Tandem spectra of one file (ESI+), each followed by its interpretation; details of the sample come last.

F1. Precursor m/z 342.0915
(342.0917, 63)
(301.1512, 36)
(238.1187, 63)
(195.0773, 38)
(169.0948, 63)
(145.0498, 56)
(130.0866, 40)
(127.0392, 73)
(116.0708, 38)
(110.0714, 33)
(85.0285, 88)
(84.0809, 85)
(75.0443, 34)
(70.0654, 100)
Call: C11H17N3NaO8+; most likely C11H17N3O8 as [M+Na]+. No structure assigned. Another ion of the same compound would help confirm this. Estimated probability 0.85. Observed at 0.3 min.
Peak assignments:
  342.0917 C11H17N3NaO8+ (precursor)
  195.0773 C9H11N2O3+
  169.0948 C6H14N2NaO2+
  145.0498 C6H9O4+
  130.0866 C6H12NO2+
  127.0392 C6H7O3+
  116.0708 C5H10NO2+
  110.0714 C5H8N3+
  85.0285 C4H5O2+
  84.0809 C5H10N+
  75.0443 C3H7O2+
  70.0654 C4H8N+

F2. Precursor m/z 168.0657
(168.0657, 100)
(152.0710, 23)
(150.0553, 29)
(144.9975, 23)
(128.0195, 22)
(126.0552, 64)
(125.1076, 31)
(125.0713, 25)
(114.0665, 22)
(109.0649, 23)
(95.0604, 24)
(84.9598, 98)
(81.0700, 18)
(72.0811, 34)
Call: The ion is C8H10NO3+. Observed at 0.3 min.

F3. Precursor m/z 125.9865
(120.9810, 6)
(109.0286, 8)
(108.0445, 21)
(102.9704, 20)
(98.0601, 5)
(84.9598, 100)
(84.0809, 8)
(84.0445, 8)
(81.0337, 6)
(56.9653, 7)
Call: Reads as calcium adduct ion (CaC3H4NO2+). Estimated probability 0.65. Observed at 0.3 min.

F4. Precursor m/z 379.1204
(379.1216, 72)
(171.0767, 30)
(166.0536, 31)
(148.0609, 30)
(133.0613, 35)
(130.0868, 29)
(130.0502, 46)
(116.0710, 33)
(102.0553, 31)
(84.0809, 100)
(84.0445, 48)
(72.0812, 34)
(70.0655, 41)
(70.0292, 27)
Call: Fragments with one fitting formula: 171.0767 C7H11N2O3+, 148.0609 C5H10NO4+, 130.0868 C6H12NO2+, 130.0502 C5H8NO3+, 116.0710 C5H10NO2+, 102.0553 C4H8NO2+, 84.0809 C5H10N+, 84.0445 C4H6NO+, 72.0812 C4H10N+, 70.0655 C4H8N+, 70.0292 C3H4NO+. Observed at 0.3 min.

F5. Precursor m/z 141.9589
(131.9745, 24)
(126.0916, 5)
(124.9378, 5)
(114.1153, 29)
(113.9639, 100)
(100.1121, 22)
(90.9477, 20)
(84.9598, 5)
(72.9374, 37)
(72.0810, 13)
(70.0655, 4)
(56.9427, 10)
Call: Reads as inorganic or metal-containing ion. Estimated probability 0.80. Observed at 0.3 min.

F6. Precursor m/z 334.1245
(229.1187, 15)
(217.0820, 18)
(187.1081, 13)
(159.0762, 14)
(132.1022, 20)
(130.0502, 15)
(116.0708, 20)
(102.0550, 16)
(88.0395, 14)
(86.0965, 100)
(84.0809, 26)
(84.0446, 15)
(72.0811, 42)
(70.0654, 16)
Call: Tentatively Asp-Ala-Glu, CC(NC(=O)C(N)CC(=O)O)C(=O)NC(CCC(=O)O)C(=O)O or a related isomer (C12H19N3O8, [M+H]+). Estimated probability 0.51. Observed at 0.3 min.
Peak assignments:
  229.1187 C10H17N2O4+
  217.0820 C8H13N2O5+
  187.1081 C8H15N2O3+
  159.0762 C6H11N2O3+
  132.1022 C6H14NO2+
  130.0502 C5H8NO3+
  116.0708 C5H10NO2+
  102.0550 C4H8NO2+
  88.0395 C3H6NO2+
  86.0965 C5H12N+
  84.0809 C5H10N+
  84.0446 C4H6NO+
  72.0811 C4H10N+
  70.0654 C4H8N+

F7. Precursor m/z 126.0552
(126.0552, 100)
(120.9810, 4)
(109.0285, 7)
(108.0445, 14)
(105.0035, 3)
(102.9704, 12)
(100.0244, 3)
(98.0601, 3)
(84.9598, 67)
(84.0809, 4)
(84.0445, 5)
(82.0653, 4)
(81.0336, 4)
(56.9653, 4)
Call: The ion is C6H8NO2+. Observed at 0.3 min.

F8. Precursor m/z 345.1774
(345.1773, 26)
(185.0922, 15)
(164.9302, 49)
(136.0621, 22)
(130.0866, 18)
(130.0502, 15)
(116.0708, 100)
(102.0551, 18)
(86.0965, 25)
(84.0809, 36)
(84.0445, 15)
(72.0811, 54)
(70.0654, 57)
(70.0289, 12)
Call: C14H25N4O6+; most likely C14H24N4O6 as [M+H]+. No structure assigned. Estimated probability 0.85. Observed at 0.3 min.
Peak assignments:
  345.1773 C14H25N4O6+ (precursor)
  185.0922 C8H13N2O3+
  130.0866 C6H12NO2+
  130.0502 C5H8NO3+
  116.0708 C5H10NO2+
  102.0551 C4H8NO2+
  86.0965 C5H12N+
  84.0809 C5H10N+
  84.0445 C4H6NO+
  72.0811 C4H10N+
  70.0654 C4H8N+
  70.0289 C3H4NO+

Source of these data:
Organism or sample type: Mus musculus
Mass spectrometer: Q Exactive
Preparation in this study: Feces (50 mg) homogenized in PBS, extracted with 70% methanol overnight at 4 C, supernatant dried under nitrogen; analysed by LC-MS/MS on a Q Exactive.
Material: feces
Treatment: mono-colonized with Streptococcus mitis
Title: Mono-Colonized GF Reporter Mice
Tags: Germ-free, Mouse
